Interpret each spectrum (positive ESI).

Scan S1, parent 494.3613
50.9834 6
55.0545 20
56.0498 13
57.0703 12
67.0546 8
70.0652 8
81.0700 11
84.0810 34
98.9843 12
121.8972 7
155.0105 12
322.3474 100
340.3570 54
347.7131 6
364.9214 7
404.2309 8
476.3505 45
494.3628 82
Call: Probably LPE O-20:1, C25H52NO6P, as [M+H]+. Confidence 0.84. Retention 9.1 min.
Peak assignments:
55.0545 C4H7+
56.0498 C3H6N+
57.0703 C4H9+
67.0546 C5H7+
70.0652 C4H8N+
81.0700 C6H9+
84.0810 C5H10N+
98.9843 H4O4P+
155.0105 C3H8O5P+
322.3474 C22H44N+
340.3570 C22H46NO+
476.3505 C25H51NO5P+ loss of H2O
494.3628 precursor

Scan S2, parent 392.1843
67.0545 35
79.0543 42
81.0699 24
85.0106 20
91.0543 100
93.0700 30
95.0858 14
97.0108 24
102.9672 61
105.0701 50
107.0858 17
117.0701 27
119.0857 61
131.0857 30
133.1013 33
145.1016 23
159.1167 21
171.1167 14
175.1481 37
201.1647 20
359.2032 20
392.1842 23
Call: Low-mass fragments fit 171.1167 C13H15+, 159.1167 C12H15+, 145.1016 C11H13+, 133.1013 C10H13+, 131.0857 C10H11+, 119.0857 C9H11+, 117.0701 C9H9+, 107.0858 C8H11+, 105.0701 C8H9+, 95.0858 C7H11+, 93.0700 C7H9+, 91.0543 C7H7+, 81.0699 C6H9+, 79.0543 C6H7+, 67.0545 C5H7+. Possible markers: 91.0543 (benzyl or tropylium). No confident formula. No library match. Retention 8.6 min.

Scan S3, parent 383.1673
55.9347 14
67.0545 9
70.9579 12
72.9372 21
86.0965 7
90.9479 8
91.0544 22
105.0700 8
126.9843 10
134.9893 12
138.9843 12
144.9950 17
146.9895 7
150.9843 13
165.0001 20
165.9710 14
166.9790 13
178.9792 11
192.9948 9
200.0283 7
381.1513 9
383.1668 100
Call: Low-mass fragments fit 105.0700 C8H9+, 91.0544 C7H7+, 86.0965 C5H12N+, 67.0545 C5H7+. Possible markers: 91.0544 (benzyl or tropylium), 86.0965 (leucine or isoleucine immonium). No confident formula. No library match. Retention 8.5 min.

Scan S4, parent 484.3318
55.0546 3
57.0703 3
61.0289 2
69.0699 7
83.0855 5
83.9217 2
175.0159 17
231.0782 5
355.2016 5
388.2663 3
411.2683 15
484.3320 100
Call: Low-mass fragments fit 83.0855 C6H11+, 69.0699 C5H9+, 61.0289 C2H5O2+, 57.0703 C4H9+, 55.0546 C4H7+. Formula candidates: C23H52NO5P2+, score 0.08. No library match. Retention 9.4 min.

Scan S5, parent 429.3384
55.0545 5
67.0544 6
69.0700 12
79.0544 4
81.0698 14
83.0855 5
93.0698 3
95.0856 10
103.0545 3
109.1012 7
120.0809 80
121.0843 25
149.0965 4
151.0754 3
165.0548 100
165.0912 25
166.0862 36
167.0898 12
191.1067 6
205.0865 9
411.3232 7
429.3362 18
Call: Low-mass fragments fit 120.0809 C8H10N+, 109.1012 C8H13+, 95.0856 C7H11+, 81.0698 C6H9+, 69.0700 C5H9+, 67.0544 C5H7+, 55.0545 C4H7+. Possible markers: 120.0809 (phenylalanine immonium). No confident formula. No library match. Retention 8.7 min.

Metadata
Source: Mus musculus
Instrument: Q Exactive
Dataset: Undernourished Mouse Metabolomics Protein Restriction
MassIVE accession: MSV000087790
